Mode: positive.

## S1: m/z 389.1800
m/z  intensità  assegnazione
389.178  28  precursor
345.154  5  C16H25O8+
261.133  4
217.107  15  C10H17O5+
174.084  4
173.081  33  C8H13O4+
156.073  10
155.070  100
149.023  5  C8H5O3+
129.055  5  C6H9O3+
127.075  5  C7H11O2+
113.060  3
111.044  17  C6H7O2+
101.060  4
83.050  9  C5H7O+
What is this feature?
[M+H]+ of C18H28O9; best candidate, uncertain: 1,4,7,14,17-pentaoxacyclotricosane-8,13,18,23-tetrone, O=C1CCCCC(=O)OCCOC(=O)CCCCC(=O)OCCOCCO1. RT = 3.2 min.
Structure candidates for C18H28O9 [M+H]+, most likely first: 1,4,7,14,17-pentaoxacyclotricosane-8,13,18,23-tetrone, O=C1CCCCC(=O)OCCOC(=O)CCCCC(=O)OCCOCCO1 0.65; none of these 0.35

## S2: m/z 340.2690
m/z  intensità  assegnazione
340.269  32  precursor
320.102  3
301.060  2
295.211  6  C14H31O6+
243.071  40
234.065  6
208.068  4
193.097  3
177.112  7  C8H17O4+
175.133  3
149.071  8
147.101  26  C7H15O3+
133.086  30
131.107  6  C7H15O2+
123.092  3
104.079  4
103.076  100  C5H11O2+
90.064  2
89.060  66  C4H9O2+
87.081  3
87.045  6  C4H7O2+
Identity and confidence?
Ion C16H38NO6+, likely [M+NH4]+ of C16H34O6; structure open. RT = 3.2 min.
Structure candidates for C16H34O6 [M+NH4]+, most likely first: CCCCCOCCOCCOCCOCCOCCOC 0.13; CC(C)OCCOCCOCCOCCOCCOC(C)C 0.05; CCC(C)COCCOCCOCCOCCOCCOC 0.04; none of these 0.78

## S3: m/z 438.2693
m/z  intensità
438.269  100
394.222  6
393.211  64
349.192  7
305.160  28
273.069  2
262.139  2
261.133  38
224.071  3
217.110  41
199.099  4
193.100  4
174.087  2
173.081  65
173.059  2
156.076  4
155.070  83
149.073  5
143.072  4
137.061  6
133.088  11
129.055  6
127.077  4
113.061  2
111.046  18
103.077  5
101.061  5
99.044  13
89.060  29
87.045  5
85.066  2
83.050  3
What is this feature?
Tentative formulas, best first: C20H40NO9+ (score 0.67, explains 71%). If C20H40NO9+: peaks explained: 393.211 C18H33O9+, 305.160 C14H25O7+, 261.133 C12H21O6+, 173.081 C8H13O4+, 129.055 C6H9O3+, 99.044 C5H7O2+, 89.060 C4H9O2+. RT = 3.2 min

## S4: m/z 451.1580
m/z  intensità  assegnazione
451.158  100  precursor
434.218  1
433.208  1
407.169  2  C20H24N4NaO4+
259.076  1  C18H11O2+
217.110  1
177.112  1
173.081  2
156.076  1
155.072  5
137.062  1
133.086  6
131.072  1
113.061  1
111.046  2
107.072  1
103.077  1
99.046  1
95.050  1
91.048  1
90.065  1
89.060  15
87.045  4  C4H7O2+
83.050  1
80.056  1
Which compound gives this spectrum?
Best ion formula, uncertain: C21H24N4NaO6+. Another ion of the same compound would help confirm this. RT = 3.2 min

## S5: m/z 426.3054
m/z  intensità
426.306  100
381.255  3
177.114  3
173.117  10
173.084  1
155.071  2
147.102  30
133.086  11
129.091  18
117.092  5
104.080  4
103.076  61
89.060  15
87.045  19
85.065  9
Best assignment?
Tentative formulas, best first: C20H44NO8+ (score 0.75, explains 81%). If C20H44NO8+: peaks explained: 173.117 C9H17O3+, 147.102 C7H15O3+, 129.091 C7H13O2+, 117.092 C6H13O2+, 103.076 C5H11O2+, 89.060 C4H9O2+, 87.045 C4H7O2+, 85.065 C5H9O+. RT = 3.3 min

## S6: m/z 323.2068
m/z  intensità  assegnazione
253.055  3
217.107  10
193.100  2
173.081  8  C8H13O4+
155.070  7
149.071  5
147.102  12  C7H15O3+
133.087  3
117.093  5
115.077  4
111.044  3
104.079  7
103.076  100  C5H11O2+
89.060  11  C4H9O2+
87.045  9  C4H7O2+
Which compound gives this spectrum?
Ion C15H31O7+, likely [M+H]+ of C15H30O7; structure open. RT = 3.3 min

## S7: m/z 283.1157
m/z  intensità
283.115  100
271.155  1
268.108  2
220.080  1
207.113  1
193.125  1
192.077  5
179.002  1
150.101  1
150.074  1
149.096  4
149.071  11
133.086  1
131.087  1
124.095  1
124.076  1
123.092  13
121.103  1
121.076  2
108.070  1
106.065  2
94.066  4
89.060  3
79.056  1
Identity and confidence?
Low-mass fragments fit 124.076 C7H10NO+, 123.092 C7H11N2+, 121.076 C7H9N2+, 106.065 C7H8N+, 94.066 C6H8N+, 89.060 C4H9O2+. Often a marker: 89.060 (polyethylene glycol unit); isomers are possible. RT = 3.3 min

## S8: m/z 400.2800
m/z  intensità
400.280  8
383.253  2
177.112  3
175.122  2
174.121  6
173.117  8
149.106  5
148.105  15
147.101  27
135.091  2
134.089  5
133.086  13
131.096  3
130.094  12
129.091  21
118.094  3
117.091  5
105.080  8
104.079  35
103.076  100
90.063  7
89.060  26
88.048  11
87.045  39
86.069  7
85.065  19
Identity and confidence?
Low-mass fragments fit 103.076 C5H11O2+, 89.060 C4H9O2+, 87.045 C4H7O2+, 85.065 C5H9O+. Often a marker: 89.060 (polyethylene glycol unit); isomers are possible. RT = 3.3 min

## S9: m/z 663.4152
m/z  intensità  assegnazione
148.105  2
147.101  26  C7H15O3+
133.086  7
117.091  5  C6H13O2+
104.079  5
103.076  100  C5H11O2+
89.060  11  C4H9O2+
87.045  3
Which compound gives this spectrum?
[M+H]+ of C30H62O15; best candidate, uncertain: COCCOCCOCCOCCOCCOCCOCCOCCOCCOCCOCCOCCOCCOCCOC. Likely class: Organooxygen compounds. RT = 3.3 min.
Structure candidates for C30H62O15 [M+H]+, most likely first: COCCOCCOCCOCCOCCOCCOCCOCCOCCOCCOCCOCCOCCOCCOC 0.61; none of these 0.39

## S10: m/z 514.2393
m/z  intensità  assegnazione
471.234  8  C22H35N2O9+
409.188  7  C21H29O8+
408.176  22  C19H26N3O7+
366.173  6
365.170  24
298.140  6  C13H20N3O5+
281.113  7  C13H17N2O5+
261.133  23
259.107  12  C14H15N2O3+
256.137  6
255.133  43  C12H19N2O4+
236.103  24  C11H14N3O3+
219.076  38  C11H11N2O3+
218.110  11
217.107  100  C10H17O5+
199.096  6
198.076  9  C9H12NO4+
193.097  48  C10H13N2O2+
192.077  46  C9H10N3O2+
177.112  14  C8H17O4+
175.085  11
173.081  51  C8H13O4+
156.074  7
155.070  81
150.074  7
149.071  79  C8H9N2O+
133.086  51
131.070  7  C6H11O3+
129.055  7  C6H9O3+
128.071  26  C6H10NO2+
111.044  31  C6H7O2+
107.071  22  C4H11O3+
100.076  6  C5H10NO+
89.060  92  C4H9O2+
87.045  25  C4H7O2+
83.050  6  C5H7O+
Best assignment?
Ion C23H36N3O10+, likely [M+H]+ of C23H35N3O10; structure open. RT = 3.3 min

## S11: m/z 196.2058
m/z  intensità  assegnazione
196.206  100  precursor
115.131  2
114.128  20  C7H16N+ (piece *N(C)C1CCCCC1)
109.101  1  C8H13+
95.086  1
83.086  7  C6H11+ (piece *C1CCCCC1)
Identity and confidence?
[M+H]+ of C13H25N, probably N,N-Dicyclohexylmethylamine, CN(C1CCCCC1)C1CCCCC1. Likely class: Organonitrogen compounds. RT = 3.3 min.
Structure candidates for C13H25N [M+H]+, most likely first: N,N-Dicyclohexylmethylamine, CN(C1CCCCC1)C1CCCCC1 0.88; N-hept-6-enylcyclohexanamine, C=CCCCCCNC1CCCCC1 0.05; none of these 0.07

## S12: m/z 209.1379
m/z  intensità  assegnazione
209.138  7  precursor
189.078  8
165.112  2
149.071  3
147.102  6  C7H15O3+
133.086  19
123.092  3
121.086  3
104.079  7
103.076  100  C5H11O2+
90.064  3
89.060  63  C4H9O2+
What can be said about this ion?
Tentatively COCCOCCOCCOCCO or a related isomer (C9H20O5, [M+H]+). Likely class: Organooxygen compounds. RT = 3.3 min.
Structure candidates for C9H20O5 [M+H]+, most likely first: COCCOCCOCCOCCO 0.49; none of these 0.51

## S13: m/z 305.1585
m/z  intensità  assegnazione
305.159  10  precursor
261.133  8  C12H21O6+
217.107  19  C10H17O5+
193.100  3
175.089  4
174.087  4
173.081  39  C8H13O4+
167.118  7
156.076  10
155.070  100
149.071  12
137.060  3
133.086  3
129.093  7
129.055  10  C6H9O3+
127.075  8  C7H11O2+
123.093  24
113.060  5  C6H9O2+
111.044  20  C6H7O2+
108.069  3
106.067  2
101.060  5  C5H9O2+
89.061  9
87.045  23  C4H7O2+
85.065  11  C5H9O+
83.050  11  C5H7O+
What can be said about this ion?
Ion C14H25O7+, likely [M+H]+ of C14H24O7; structure open. A better scan would help confirm this. RT = 3.3 min.
Structure candidates, most likely first: 1,4,7,10,13-pentaoxacyclononadecane-14,19-dione, O=C1CCCCC(=O)OCCOCCOCCOCCO1 as [M+H]+ 0.30; bis[2-(2-hydroxyethoxy)ethyl] hexanedioate, O=C(CCCCC(=O)OCCOCCO)OCCOCCO as [M+H-H2O]+ 0.07; none of these 0.63

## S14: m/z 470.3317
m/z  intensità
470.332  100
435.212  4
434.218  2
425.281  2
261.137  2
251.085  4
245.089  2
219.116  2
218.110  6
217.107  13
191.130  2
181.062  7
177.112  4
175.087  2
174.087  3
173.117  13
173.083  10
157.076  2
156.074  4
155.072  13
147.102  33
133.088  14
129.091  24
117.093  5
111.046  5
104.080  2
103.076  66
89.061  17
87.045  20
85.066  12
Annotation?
Low-mass fragments fit 103.076 C5H11O2+, 87.045 C4H7O2+. Tentative formulas, best first: C22H48NO9+ (score 0.42, explains 56%). RT = 3.3 min

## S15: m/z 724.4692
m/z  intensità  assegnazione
724.468  7  precursor
148.105  3
147.101  32  C7H15O3+
133.086  6
117.091  5  C6H13O2+
104.079  5
103.076  100  C5H11O2+
89.060  11  C4H9O2+
87.045  3
What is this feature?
[M+NH4]+ of C32H66O16; best candidate, uncertain: COCCOCCOCCOCCOCCOCCOCCOCCOCCOCCOCCOCCOCCOCCOCCOC. Likely class: Organooxygen compounds. RT = 3.4 min.
Structure candidates for C32H66O16 [M+NH4]+, most likely first: COCCOCCOCCOCCOCCOCCOCCOCCOCCOCCOCCOCCOCCOCCOCCOC 0.67; none of these 0.33

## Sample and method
Sample origin: Homo sapiens
Acquired on: Q Exactive
Preparation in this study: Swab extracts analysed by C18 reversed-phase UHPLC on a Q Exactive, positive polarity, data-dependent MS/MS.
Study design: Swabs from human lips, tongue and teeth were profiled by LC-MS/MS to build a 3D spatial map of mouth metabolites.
Method: C18 RP-UHPLC, Q Exactive, positive mode
Material: mouth swab
Dataset: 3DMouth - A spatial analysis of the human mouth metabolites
Tags: Human, Swab, Mouth, Teeth
